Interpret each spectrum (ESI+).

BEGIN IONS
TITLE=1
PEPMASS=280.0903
82.949 5
86.096 15 C5H12N+
104.105 44 C5H14NO+ choline
162.049 13
176.989 4
216.127 4
221.017 100 C5H11NaO6P+ from *CCOP(=O)([O-])OCC(O)CO
222.019 12
280.090 5 C8H20NNaO6P+ precursor
END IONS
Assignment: Likely Glycero-3-phosphocholine, C[N+](C)(C)CCOP(=O)([O-])OCC(O)CO (C8H20NO6P, [M+Na]+). Likely class: Glycerophospholipids. Estimated probability 0.84. Elutes at 0.3 min.
Structure candidates for C8H20NO6P [M+Na]+, most likely first: Glycero-3-phosphocholine, C[N+](C)(C)CCOP(=O)([O-])OCC(O)CO, p=0.84 | beta-glycerylphosphocholine, C[N+](C)(C)CCOP(=O)([O-])OC(CO)CO, p=0.03 | not listed, p=0.13

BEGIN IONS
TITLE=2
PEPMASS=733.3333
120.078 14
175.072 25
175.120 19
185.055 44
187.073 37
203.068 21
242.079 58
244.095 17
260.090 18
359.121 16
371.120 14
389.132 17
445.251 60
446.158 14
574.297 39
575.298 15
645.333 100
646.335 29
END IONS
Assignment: No confident formula. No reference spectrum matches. Elutes at 3.2 min.

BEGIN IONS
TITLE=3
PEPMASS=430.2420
99.040 6
102.091 11 C5H12NO+
115.038 9 C5H7O3+ from *C(=O)CCC(=O)OC
123.115 10 C9H15+
150.977 7
159.062 50 C7H11O4+ from *CCOC(=O)CCC(=O)OC
216.121 100 C10H18NO4+
217.126 8
218.122 5
234.958 5
242.140 6
247.099 4
END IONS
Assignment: Likely COC(=O)CCC(=O)OCCN1C(C)(C)CC(OC(=O)CCC(=O)OC)CC1(C)C (C21H35NO8, [M+H]+). Likely class: Carboxylic acids and derivatives. Estimated probability 0.77. Elutes at 3.4 min.
Structure candidates for C21H35NO8 [M+H]+, most likely first: COC(=O)CCC(=O)OCCN1C(C)(C)CC(OC(=O)CCC(=O)OC)CC1(C)C, p=0.77 | not listed, p=0.23

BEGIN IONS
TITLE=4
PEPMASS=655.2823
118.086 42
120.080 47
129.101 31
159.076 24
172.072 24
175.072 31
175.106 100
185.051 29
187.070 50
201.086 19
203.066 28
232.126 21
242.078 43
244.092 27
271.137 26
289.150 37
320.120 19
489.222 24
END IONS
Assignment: Fragments with one fitting formula: 118.086 C5H12NO2+. No confident formula. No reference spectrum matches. Elutes at 3.5 min.

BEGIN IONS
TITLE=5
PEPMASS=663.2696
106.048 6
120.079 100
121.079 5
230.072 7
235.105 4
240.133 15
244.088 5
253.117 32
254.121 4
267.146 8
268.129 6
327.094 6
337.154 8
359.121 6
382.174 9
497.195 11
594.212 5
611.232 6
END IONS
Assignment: Fragments with one fitting formula: 106.048 C3H8NO3+. No confident formula. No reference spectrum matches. Elutes at 3.6 min.

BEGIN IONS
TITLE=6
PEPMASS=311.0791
92.050 4
108.044 22 C6H6NO+
109.046 3
127.050 3
141.053 6 C7H9O3+
154.060 8 C6H8N3O2+ from *Nc1cc(OC)nc(OC)n1
155.065 6
156.009 23
156.075 100 C6H10N3O2+ from *Nc1cc(OC)nc(OC)n1
157.050 5
157.077 5
173.053 10 C6H9N2O4+
218.021 14 C6H8N3O4S+ from *S(=O)(=O)Nc1cc(OC)nc(OC)n1
225.040 3
230.076 7
236.031 4
245.102 14 C12H13N4O2+ loss of H2O2S
311.081 14 C12H15N4O4S+ precursor
END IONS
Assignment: Likely Sulfadimethoxine, COc1cc(NS(=O)(=O)c2ccc(N)cc2)nc(OC)n1 (C12H14N4O4S, [M+H]+). Estimated probability 0.78. Elutes at 3.8 min.
Structure candidates for C12H14N4O4S [M+H]+, most likely first: Sulfadimethoxine, COc1cc(NS(=O)(=O)c2ccc(N)cc2)nc(OC)n1, p=0.78 | sulphamoprine, COc1cc(OC)nc(NS(=O)(=O)c2ccc(N)cc2)n1, p=0.09 | Sulfadoxine, COc1ncnc(NS(=O)(=O)c2ccc(N)cc2)c1OC, p=0.05 | not listed, p=0.08

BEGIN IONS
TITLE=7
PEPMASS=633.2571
190.082 4 C6H12N3O4+
205.095 11 C11H13N2O2+
229.096 5 C13H13N2O2+
255.112 14
273.120 4
283.108 4
285.125 5
286.131 5 C19H16N3+
299.138 100
300.141 25
301.118 10
317.111 4
327.135 12
399.157 6 C26H23O4+
427.150 11
429.164 12
456.306 8
633.256 28 C33H37N4O9+ precursor
END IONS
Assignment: Ion formula probably C33H37N4O9+. Estimated probability 0.66. Elutes at 5.2 min.

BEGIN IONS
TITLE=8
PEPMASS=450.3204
133.099 21 C10H13+
135.115 23 C10H15+
147.114 20 C11H15+
149.133 21 C11H17+
158.079 23 C7H12NO3+ from *C(C)CCC(=O)NCC(=O)O
159.118 35
161.129 30
163.112 21 C11H15O+
175.147 27 C13H19+
177.129 20
185.131 20 C14H17+
201.163 78 C15H21+
215.180 77 C16H23+
217.155 18 C15H21O+
229.157 27 C16H21O+
321.258 63
339.267 85 C24H35O+
414.301 100 C26H40NO3+ loss of 2 H2O
END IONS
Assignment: Likely Glycoursodeoxycholic acid, CC(CCC(=O)NCC(=O)O)C1CCC2C3C(O)CC4CC(O)CCC4(C)C3CCC12C (C26H43NO5, [M+H]+). Estimated probability 0.81. Elutes at 5.3 min.
Structure candidates for C26H43NO5 [M+H]+, most likely first: Glycoursodeoxycholic acid, CC(CCC(=O)NCC(=O)O)C1CCC2C3C(O)CC4CC(O)CCC4(C)C3CCC12C, p=0.81 | glycodeoxycholic acid, CC(CCC(=O)NCC(=O)O)C1CCC2C3CCC4CC(O)CCC4(C)C3CC(O)C12C, p=0.03 | not listed, p=0.16

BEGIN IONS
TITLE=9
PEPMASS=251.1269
85.066 2
107.085 2
121.028 5 C7H5O2+
135.042 30 C8H7O2+
136.047 3
139.038 28 C7H7O3+
140.040 5
141.056 2
149.096 2
153.054 54 C8H9O3+ loss of C6H10O
154.058 5
205.126 2
209.116 100 C12H17O3+ loss of C2H2O
210.121 15
211.124 2
END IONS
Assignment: Ion C14H19O4+, likely [M+H]+ of C14H18O4; structure open. Estimated probability 0.79. Elutes at 5.4 min.

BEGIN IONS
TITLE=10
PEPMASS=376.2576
125.071 7 C6H9N2O+
126.055 6 C6H8NO2+
191.120 3
208.145 9
209.129 41 C11H17N2O2+
210.127 4
218.130 18
219.111 4 C12H15N2O2+
262.254 6 C18H32N+
274.193 3 C16H24N3O+
275.176 18 C16H23N2O2+ from *c1cc(NC(=O)C(C)(C)C)cc(NC(=O)C(C)(C)C)c1
292.203 43
293.189 20
294.192 5
302.188 49
303.191 8
358.247 4 C21H32N3O2+ loss of H2O
376.260 100 C21H34N3O3+ precursor
END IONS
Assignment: Likely CC(C)(C)C(=O)Nc1cc(NC(=O)C(C)(C)C)cc(NC(=O)C(C)(C)C)c1 (C21H33N3O3, [M+H]+). Estimated probability 0.70. Elutes at 5.5 min.
Structure candidates for C21H33N3O3 [M+H]+, most likely first: CC(C)(C)C(=O)Nc1cc(NC(=O)C(C)(C)C)cc(NC(=O)C(C)(C)C)c1, p=0.70 | not listed, p=0.30

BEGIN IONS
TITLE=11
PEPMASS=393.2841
107.082 3
149.024 4
208.146 4
209.126 12 C11H17N2O2+
212.933 3
218.130 4
275.174 3
292.200 14 C16H26N3O2+
293.184 9 C16H25N2O3+
294.190 3
302.147 4
302.186 27
303.189 4
337.244 3
376.257 100 C21H34N3O3+ loss of NH3
377.227 4
377.263 14
378.260 5
END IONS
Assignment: [M+NH4]+ of C21H33N3O3; best candidate, uncertain: CC(C)(C)C(=O)Nc1cc(NC(=O)C(C)(C)C)cc(NC(=O)C(C)(C)C)c1. Estimated probability 0.65. Elutes at 5.5 min.
Structure candidates for C21H33N3O3 [M+NH4]+, most likely first: CC(C)(C)C(=O)Nc1cc(NC(=O)C(C)(C)C)cc(NC(=O)C(C)(C)C)c1, p=0.65 | N-[3,5-bis(2-methylbutanoylamino)phenyl]-2-methylbutanamide, CCC(C)C(=O)Nc1cc(NC(=O)C(C)CC)cc(NC(=O)C(C)CC)c1, p=0.05 | not listed, p=0.30

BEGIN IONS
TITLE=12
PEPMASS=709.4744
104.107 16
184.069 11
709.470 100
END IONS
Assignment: Ion formula probably C38H71NaO8P+. Another ion of the same compound would help confirm this. Elutes at 5.9 min.

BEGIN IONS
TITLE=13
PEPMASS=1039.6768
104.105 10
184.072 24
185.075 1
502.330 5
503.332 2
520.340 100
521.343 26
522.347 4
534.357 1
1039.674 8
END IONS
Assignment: Ion formula probably C52H101N2O14P2+. Much of the strong signal is not assigned to this ion. Elutes at 6.4 min.

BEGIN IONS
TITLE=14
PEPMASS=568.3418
86.096 1
93.071 1
104.105 30 C5H14NO+
105.110 2
124.998 6 C2H6O4P+
146.981 6
184.072 100
185.076 6
199.032 1
258.107 2
361.273 1
383.252 2
507.247 27
508.197 1
508.251 8
509.261 2
550.326 3
568.341 6 C30H51NO7P+ precursor
END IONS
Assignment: Probably LPC 22:6, C30H50NO7P, as [M+H]+. Estimated probability 0.86. Elutes at 6.4 min.

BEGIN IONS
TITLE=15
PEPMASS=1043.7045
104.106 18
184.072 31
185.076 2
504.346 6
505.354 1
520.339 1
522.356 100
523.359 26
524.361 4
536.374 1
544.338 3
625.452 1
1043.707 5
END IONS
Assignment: Ion formula C52H105N2O14P2+; adduct and structure open. Much of the strong signal is not assigned to this ion. Elutes at 6.8 min.

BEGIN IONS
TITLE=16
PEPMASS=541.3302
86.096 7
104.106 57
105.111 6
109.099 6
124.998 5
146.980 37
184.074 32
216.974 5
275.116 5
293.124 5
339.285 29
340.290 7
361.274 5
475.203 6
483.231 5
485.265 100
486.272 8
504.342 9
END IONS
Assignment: Neutral losses: C4H8 to 485.265. Fragments with one fitting formula: 104.106 C5H14NO+, 86.096 C5H12N+. Possible markers: 104.106 (choline). No confident formula. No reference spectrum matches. Elutes at 6.8 min.

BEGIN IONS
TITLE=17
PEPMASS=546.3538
95.084 7
104.106 10 C5H14NO+
109.105 4
125.002 5
146.980 100 C2H5NaO4P+
159.120 5
177.108 5
184.070 38
258.120 5
267.270 4
285.271 6
339.289 4 C21H39O3+
341.305 90
342.310 21
487.280 55 C23H45NaO7P+ loss of C3H9N
488.283 14
544.345 6
546.352 18
END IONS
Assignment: Probably LPC 18:0, C26H54NO7P, as [M+Na]+. Estimated probability 0.77. Elutes at 7.1 min.

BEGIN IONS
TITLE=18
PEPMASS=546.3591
86.095 3
104.104 31 C5H14NO+
105.104 3
146.979 21 C2H5NaO4P+
184.074 4
216.981 2
341.304 19 C21H41O3+
342.308 5
443.258 3
477.229 2
487.176 2
487.280 100 C23H45NaO7P+ loss of C3H9N
488.284 26
489.287 3
506.304 1
506.361 3
507.366 2
546.352 11 C26H54NNaO7P+ precursor
END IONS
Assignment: A weak lead: LPC 18:0, C26H54NO7P, [M+Na]+. Estimated probability 0.59. Elutes at 7.2 min.

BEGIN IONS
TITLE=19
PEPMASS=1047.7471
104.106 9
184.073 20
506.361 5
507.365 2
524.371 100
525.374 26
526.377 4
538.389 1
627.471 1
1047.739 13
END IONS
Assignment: Ion formula C52H109N2O14P2+; adduct and structure open. Much of the strong signal is not assigned to this ion. Elutes at 7.2 min.

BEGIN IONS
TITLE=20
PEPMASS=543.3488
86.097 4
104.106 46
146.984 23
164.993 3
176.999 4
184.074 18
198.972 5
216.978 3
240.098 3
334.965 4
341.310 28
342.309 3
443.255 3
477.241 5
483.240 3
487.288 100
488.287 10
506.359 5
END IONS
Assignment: Neutral losses: C4H8 to 487.288. Fragments with one fitting formula: 104.106 C5H14NO+. Possible markers: 104.106 (choline). No confident formula. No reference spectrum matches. Elutes at 7.3 min.

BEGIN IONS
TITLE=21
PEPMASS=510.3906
87.103 4
104.106 64 C5H14NO+
105.109 4
124.999 11 C2H6O4P+
175.116 3
181.028 3
184.072 100
185.075 8
268.074 3
294.246 6
318.167 4
339.182 3
339.249 10
340.250 10
341.250 3
453.213 8
508.371 6
510.390 24 C26H57NO6P+ precursor
END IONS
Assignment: Probably LPC O-18:0, C26H56NO6P, as [M+H]+. Estimated probability 0.74. Elutes at 7.6 min.

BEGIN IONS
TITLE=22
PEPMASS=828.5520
86.098 2
124.996 2
146.980 15 C2H5NaO4P+
164.998 2
184.072 100
185.075 5
513.238 2
550.319 2
623.508 3
624.503 4
645.482 22
646.490 9
647.502 1
769.468 11 C43H71NaO8P+ loss of C3H9N
770.472 6 C42H70NNaO8P+ loss of C4H10
771.490 2
828.545 11 C46H80NNaO8P+ precursor
END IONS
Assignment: Ion formula probably C46H80NNaO8P+. Likely class: Glycerophospholipids. Estimated probability 0.89. Elutes at 7.7 min.

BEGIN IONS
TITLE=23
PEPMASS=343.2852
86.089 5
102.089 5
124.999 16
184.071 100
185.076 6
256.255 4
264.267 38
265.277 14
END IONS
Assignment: Formula candidates: C21H35N4+, score 0.08. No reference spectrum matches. Elutes at 7.9 min.

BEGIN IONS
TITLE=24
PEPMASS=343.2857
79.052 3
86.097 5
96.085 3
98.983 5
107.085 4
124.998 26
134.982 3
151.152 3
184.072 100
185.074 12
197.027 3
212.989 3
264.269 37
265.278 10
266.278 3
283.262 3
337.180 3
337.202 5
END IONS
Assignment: Formula candidates: C21H35N4+, score 0.08. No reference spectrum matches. Elutes at 7.9 min.

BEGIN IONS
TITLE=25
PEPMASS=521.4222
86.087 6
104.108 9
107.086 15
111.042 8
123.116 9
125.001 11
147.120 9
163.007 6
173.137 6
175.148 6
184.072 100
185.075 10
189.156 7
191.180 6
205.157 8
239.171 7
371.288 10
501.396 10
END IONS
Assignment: Fragments with one fitting formula: 107.086 C8H11+, 104.108 C5H14NO+. No confident formula. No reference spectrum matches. Elutes at 8.2 min.

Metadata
Sample origin: Homo sapiens
Instrument: maXis
Material: plasma
Data set: S aureus infection biomarkers
Repository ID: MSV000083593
